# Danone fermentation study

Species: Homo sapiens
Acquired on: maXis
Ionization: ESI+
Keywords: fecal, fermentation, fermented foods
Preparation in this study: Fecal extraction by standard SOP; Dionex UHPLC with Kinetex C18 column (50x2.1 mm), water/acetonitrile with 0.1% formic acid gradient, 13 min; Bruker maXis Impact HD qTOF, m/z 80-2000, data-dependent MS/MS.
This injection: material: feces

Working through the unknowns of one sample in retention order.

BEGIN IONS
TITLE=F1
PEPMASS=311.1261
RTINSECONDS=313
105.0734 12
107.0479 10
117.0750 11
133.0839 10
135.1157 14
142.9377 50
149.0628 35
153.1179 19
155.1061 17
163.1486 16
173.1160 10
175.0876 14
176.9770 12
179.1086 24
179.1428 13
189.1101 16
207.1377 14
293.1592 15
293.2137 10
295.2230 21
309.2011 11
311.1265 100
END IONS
Best ion formula, uncertain: C17H20NaO4+. May be an in-source fragment. Some main peaks are unassigned, so the spectrum may be mixed.

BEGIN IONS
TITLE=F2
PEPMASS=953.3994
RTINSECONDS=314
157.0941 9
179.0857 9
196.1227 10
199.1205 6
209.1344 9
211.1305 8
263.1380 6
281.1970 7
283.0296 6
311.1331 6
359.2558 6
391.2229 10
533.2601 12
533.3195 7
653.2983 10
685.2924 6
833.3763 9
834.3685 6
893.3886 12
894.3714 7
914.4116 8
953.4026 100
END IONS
Best ion formula, uncertain: C44H66NaO21+. A better scan would help confirm this. (p = 0.84)

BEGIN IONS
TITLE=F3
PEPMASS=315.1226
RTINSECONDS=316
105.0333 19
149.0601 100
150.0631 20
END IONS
Main product ions: 149.0601 C9H9O2+, 105.0333 C7H5O+. Tentatively Diethylene glycol dibenzoate, O=C(OCCOCCOC(=O)c1ccccc1)c1ccccc1 (C18H18O5, [M+H]+). (p = 0.62).
Ranked candidates for C18H18O5 [M+H]+: Diethylene glycol dibenzoate, O=C(OCCOCCOC(=O)c1ccccc1)c1ccccc1 62% | not listed 38%
